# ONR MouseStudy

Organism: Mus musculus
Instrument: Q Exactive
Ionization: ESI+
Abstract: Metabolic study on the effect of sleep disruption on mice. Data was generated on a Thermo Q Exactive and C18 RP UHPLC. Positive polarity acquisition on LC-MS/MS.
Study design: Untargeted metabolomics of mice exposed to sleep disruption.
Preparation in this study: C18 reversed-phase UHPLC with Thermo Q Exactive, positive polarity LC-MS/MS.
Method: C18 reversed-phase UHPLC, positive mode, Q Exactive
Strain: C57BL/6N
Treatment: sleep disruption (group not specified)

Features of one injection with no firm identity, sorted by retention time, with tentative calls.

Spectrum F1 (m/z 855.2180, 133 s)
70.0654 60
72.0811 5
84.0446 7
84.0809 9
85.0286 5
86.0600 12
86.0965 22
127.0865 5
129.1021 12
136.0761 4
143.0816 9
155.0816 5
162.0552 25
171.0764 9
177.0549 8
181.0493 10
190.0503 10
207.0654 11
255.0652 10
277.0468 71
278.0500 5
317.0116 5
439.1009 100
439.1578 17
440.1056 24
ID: By mass alone: 171.0764 C7H11N2O3+, 143.0816 C6H11N2O2+, 86.0965 C5H12N+, 86.0600 C4H8NO+, 84.0809 C5H10N+, 84.0446 C4H6NO+, 70.0654 C4H8N+. Commonly read as 86.0965 (leucine or isoleucine immonium), 70.0654 (proline immonium), though other structures fit.

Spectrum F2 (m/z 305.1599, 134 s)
70.0654 100 C4H8N+
71.0687 4
112.0869 60 C5H10N3+
305.1602 13 C15H21N4O3+ (precursor)
ID: Best ion formula, uncertain: C15H21N4O3+.
Chance of each structure for C15H20N4O3 [M+H]+: COc1cc(C=CC(=O)NC2CCCN2C(=N)N)ccc1O (in silico): 13%; something else: 87%

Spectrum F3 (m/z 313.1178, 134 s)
85.0285 4 C4H5O2+
126.0549 100 C6H8NO2+
127.0584 7
130.0651 6 C9H8N+
130.0862 5
136.0393 5 C7H6NO2+
138.0549 10 C7H8NO2+
144.0808 5 C10H10N+
146.0601 21 C9H8NO+
151.0390 6 C8H7O3+
170.0601 6 C11H8NO+
184.0604 35 C8H10NO4+
188.0705 38 C11H10NO2+
189.0741 4
313.1177 77 C17H17N2O4+ (precursor)
ID: [M+H]+ of C17H16N2O4; best candidate, uncertain: Calipyridone C, Cc1cc(O)cc(=O)n1C(Cc1c[nH]c2ccccc12)C(=O)O.
Chance of each structure for C17H16N2O4 [M+H]+: Calipyridone C, Cc1cc(O)cc(=O)n1C(Cc1c[nH]c2ccccc12)C(=O)O: 50%; 2-(2,6-dihydroxyanilino)-3-(1H-indol-3-yl)propanoic acid, O=C(O)C(Cc1c[nH]c2ccccc12)Nc1c(O)cccc1O: 3%; something else: 47%

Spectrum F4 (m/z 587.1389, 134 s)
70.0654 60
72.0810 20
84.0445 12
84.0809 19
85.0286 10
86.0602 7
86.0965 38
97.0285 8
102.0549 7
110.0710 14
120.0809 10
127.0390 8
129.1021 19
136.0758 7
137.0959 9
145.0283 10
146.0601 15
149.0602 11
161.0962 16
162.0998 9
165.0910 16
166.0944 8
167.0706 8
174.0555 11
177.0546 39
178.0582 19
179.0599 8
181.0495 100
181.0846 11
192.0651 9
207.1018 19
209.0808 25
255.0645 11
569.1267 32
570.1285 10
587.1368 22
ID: Losses from the precursor: H2O to 569.1267. By mass alone: 136.0758 C8H10NO+, 120.0809 C8H10N+, 110.0710 C5H8N3+, 102.0549 C4H8NO2+, 97.0285 C5H5O2+, 86.0965 C5H12N+, 86.0602 C4H8NO+, 85.0286 C4H5O2+, 84.0809 C5H10N+, 84.0445 C4H6NO+, 72.0810 C4H10N+, 70.0654 C4H8N+. Commonly read as 86.0965 (leucine or isoleucine immonium), 84.0809 (lysine or pipecolate immonium), 70.0654 (proline immonium), though other structures fit.

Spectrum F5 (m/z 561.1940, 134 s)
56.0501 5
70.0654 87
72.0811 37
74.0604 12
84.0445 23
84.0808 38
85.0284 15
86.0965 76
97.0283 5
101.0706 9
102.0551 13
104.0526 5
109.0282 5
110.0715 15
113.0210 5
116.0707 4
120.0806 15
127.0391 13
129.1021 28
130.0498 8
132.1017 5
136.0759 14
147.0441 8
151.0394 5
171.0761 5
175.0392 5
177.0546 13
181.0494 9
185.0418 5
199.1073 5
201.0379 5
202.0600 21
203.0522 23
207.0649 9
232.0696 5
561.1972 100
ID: By mass alone: 171.0761 C7H11N2O3+, 136.0759 C8H10NO+, 130.0498 C5H8NO3+, 127.0391 C6H7O3+, 120.0806 C8H10N+, 116.0707 C5H10NO2+, 102.0551 C4H8NO2+, 101.0706 C4H9N2O+, 86.0965 C5H12N+, 85.0284 C4H5O2+, 84.0808 C5H10N+, 84.0445 C4H6NO+, 74.0604 C3H8NO+, 72.0811 C4H10N+, 70.0654 C4H8N+, 56.0501 C3H6N+. Commonly read as 136.0759 (tyrosine immonium), 120.0806 (phenylalanine immonium), 86.0965 (leucine or isoleucine immonium), though other structures fit.

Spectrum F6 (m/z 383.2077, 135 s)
70.0655 100 C4H8N+
72.0810 53 C4H10N+
81.0701 23 C6H9+
84.0446 37 C4H6NO+
84.0809 39 C5H10N+
85.0286 18 C4H5O2+
86.0965 88 C5H12N+
109.1009 26 C8H13+
110.0713 33 C5H8N3+
116.0704 26 C5H10NO2+
120.0809 49 C8H10N+
123.1168 48 C9H15+
127.0389 21 C6H7O3+
129.1022 33 C6H13N2O+
134.0600 32 C8H8NO+
140.0679 27
141.1275 52 C9H17O+
144.0655 21 C6H10NO3+
147.0445 25 C9H7O2+
153.0911 30 C9H13O2+
162.0762 22
165.0913 39 C10H13O2+
225.0986 25 C9H13N4O3+
239.1797 30 C18H23+
255.1739 25 C18H23O+
261.1478 24 C16H21O3+
283.1689 55 C19H23O2+
301.1793 36 C19H25O3+ (C2H2N4 lost)
311.1638 29
319.1905 26 C20H23N4+ (CH2O2 + H2O lost)
329.1750 25 C21H21N4+ (3 H2O lost)
337.2007 21 C20H25N4O+ (CH2O2 lost)
347.1855 35 C21H23N4O+ (2 H2O lost)
365.1959 51 C21H25N4O2+ (H2O lost)
366.2019 18
383.2064 80 C21H27N4O3+ (precursor)
ID: Best ion formula, uncertain: C21H27N4O3+.

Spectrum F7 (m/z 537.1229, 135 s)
70.0655 6
86.0965 5
117.0334 4 C8H5O+
145.0284 38 C9H5O2+
151.0391 12 C8H7O3+
177.0547 100 C10H9O3+
178.0581 10
ID: Best ion formula, uncertain: C24H25O14+.

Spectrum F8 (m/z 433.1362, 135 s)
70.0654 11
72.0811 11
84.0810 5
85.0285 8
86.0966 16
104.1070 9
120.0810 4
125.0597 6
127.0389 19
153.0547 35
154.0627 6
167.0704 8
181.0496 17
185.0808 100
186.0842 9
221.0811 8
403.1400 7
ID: By mass alone: 104.1070 C5H14NO+, 86.0966 C5H12N+, 85.0285 C4H5O2+, 72.0811 C4H10N+, 70.0654 C4H8N+. Commonly read as 86.0966 (leucine or isoleucine immonium), though other structures fit.

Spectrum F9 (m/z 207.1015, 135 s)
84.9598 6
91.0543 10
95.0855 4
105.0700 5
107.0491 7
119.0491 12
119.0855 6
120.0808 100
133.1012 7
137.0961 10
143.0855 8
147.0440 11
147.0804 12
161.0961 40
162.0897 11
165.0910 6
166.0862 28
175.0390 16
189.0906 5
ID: Losses from the precursor: CH2O2 to 161.0961, C2H4O2 to 147.0804. By mass alone: 143.0855 C11H11+, 133.1012 C10H13+, 119.0855 C9H11+, 91.0543 C7H7+.

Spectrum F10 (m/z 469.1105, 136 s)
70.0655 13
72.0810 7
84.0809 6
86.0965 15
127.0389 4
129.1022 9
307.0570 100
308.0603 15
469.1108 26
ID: Losses from the precursor: C6H10O5 to 307.0570. By mass alone: 86.0965 C5H12N+, 84.0809 C5H10N+, 72.0810 C4H10N+, 70.0655 C4H8N+.

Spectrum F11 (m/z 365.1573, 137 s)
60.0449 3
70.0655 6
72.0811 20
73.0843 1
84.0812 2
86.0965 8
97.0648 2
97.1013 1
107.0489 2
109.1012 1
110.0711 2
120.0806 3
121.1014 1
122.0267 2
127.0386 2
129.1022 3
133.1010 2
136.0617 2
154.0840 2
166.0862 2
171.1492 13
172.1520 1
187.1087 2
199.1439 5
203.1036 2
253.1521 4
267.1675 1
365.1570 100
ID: By mass alone: 133.1010 C10H13+, 121.1014 C9H13+, 120.0806 C8H10N+, 110.0711 C5H8N3+, 109.1012 C8H13+, 97.1013 C7H13+, 86.0965 C5H12N+, 84.0812 C5H10N+, 72.0811 C4H10N+, 70.0655 C4H8N+, 60.0449 C2H6NO+. Commonly read as 120.0806 (phenylalanine immonium), 86.0965 (leucine or isoleucine immonium), 70.0655 (proline immonium), though other structures fit. Candidate ion formulas, none certain: C15H21N6O5+ (score 0.10, explains 97%).

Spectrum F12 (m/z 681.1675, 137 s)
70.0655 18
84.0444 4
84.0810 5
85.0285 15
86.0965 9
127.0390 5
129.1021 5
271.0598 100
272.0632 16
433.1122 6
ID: By mass alone: 86.0965 C5H12N+, 85.0285 C4H5O2+, 70.0655 C4H8N+. Commonly read as 70.0655 (proline immonium), though other structures fit.

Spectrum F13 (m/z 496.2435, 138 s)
70.0654 22 C4H8N+
72.0811 17 C4H10N+
84.0445 8 C4H6NO+
84.0809 11 C5H10N+
85.0286 5 C4H5O2+
86.0965 19 C5H12N+
105.0333 5 C7H5O+
110.0714 7 C5H8N3+
119.0490 4 C8H7O+
120.0808 8 C8H10N+
121.0649 4 C8H9O+
127.0392 6 C6H7O3+
129.1022 13 C6H13N2O+
146.0603 6 C9H8NO+
147.0442 8 C9H7O2+
149.0598 22 C9H9O2+
161.0597 13 C10H9O2+
175.0390 39 C10H7O3+
176.0422 4
181.0495 60 C9H9O4+
182.0526 7
191.0333 5 C10H7O4+
229.1201 6
232.0966 5 C13H14NO3+
245.0629 7 C8H11N3O6+•
283.0970 7 C17H15O4+
287.0360 4
289.0523 53
290.0549 5
309.0754 5 C18H13O5+
325.1070 8 C19H17O5+
351.0856 9 C20H15O6+
408.1443 53 C23H22NO6+ (C4H12N2 lost)
409.1465 12
453.1692 7
496.2442 100 C27H34N3O6+ (precursor)
ID: Ion C27H34N3O6+, likely [M+H]+ of C27H33N3O6; structure open. This scan alone may not settle the call.
Chance of each structure for C27H33N3O6 [M+H]+: COc1ccc2cc1Oc1cc(cc(OC)c1O)C=CC(=O)NCCCCNCCCNC(=O)C=C2: 6%; COc1cc2ccc1Oc1cc(cc(OC)c1O)C=CC(=O)NCCCCNCCCNC(=O)C=C2 (in silico): 4%; COc1c2ccc(c1OC)Oc1cc(ccc1O)C=CC(=O)NCCCNCCCCNC(=O)C=C2: 3%; something else: 87%

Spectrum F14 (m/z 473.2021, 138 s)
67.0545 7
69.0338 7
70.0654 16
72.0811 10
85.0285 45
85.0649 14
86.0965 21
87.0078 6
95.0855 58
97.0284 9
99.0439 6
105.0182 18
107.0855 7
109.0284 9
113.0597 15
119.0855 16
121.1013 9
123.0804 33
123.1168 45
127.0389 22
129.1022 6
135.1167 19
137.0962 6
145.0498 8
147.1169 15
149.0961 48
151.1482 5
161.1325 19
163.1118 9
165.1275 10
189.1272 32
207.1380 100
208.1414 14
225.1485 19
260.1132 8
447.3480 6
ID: Losses from the precursor: C12H20O10 to 149.0961. By mass alone: 161.1325 C12H17+, 151.1482 C11H19+, 147.1169 C11H15+, 135.1167 C10H15+, 123.1168 C9H15+, 121.1013 C9H13+, 119.0855 C9H11+, 107.0855 C8H11+, 105.0182 C3H5O4+, 95.0855 C7H11+, 87.0078 C3H3O3+, 86.0965 C5H12N+, 85.0649 C5H9O+, 85.0285 C4H5O2+, 72.0811 C4H10N+, 70.0654 C4H8N+, 69.0338 C4H5O+, 67.0545 C5H7+. Commonly read as 86.0965 (leucine or isoleucine immonium), 70.0654 (proline immonium), though other structures fit.

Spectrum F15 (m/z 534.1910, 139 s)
70.0654 5 C4H8N+
72.0811 36 C4H10N+
86.0965 6 C5H12N+
129.1386 6 C7H17N2+
146.1651 22 C7H20N3+
147.0439 26 C9H7O2+
204.1019 67 C12H14NO2+
205.1053 8
221.1285 10 C12H17N2O2+
275.1750 30 C16H23N2O2+
276.1780 6
292.2014 100 C16H26N3O2+
293.2046 20
388.1537 5
ID: Ion C25H32N3O8S+, likely [M+H]+ of C25H31N3O8S; structure open.
Chance of each structure for C25H31N3O8S [M+H]+: O=C(C=Cc1ccc(O)cc1)NCCCCNCCCNC(=O)C=Cc1ccc(O)c(OS(=O)(=O)O)c1 (in silico): 12%; O=C(C=Cc1ccc(O)cc1)NCCCCNCCCNC(=O)C=Cc1ccc(OS(=O)(=O)O)c(O)c1 (in silico): 5%; something else: 83%
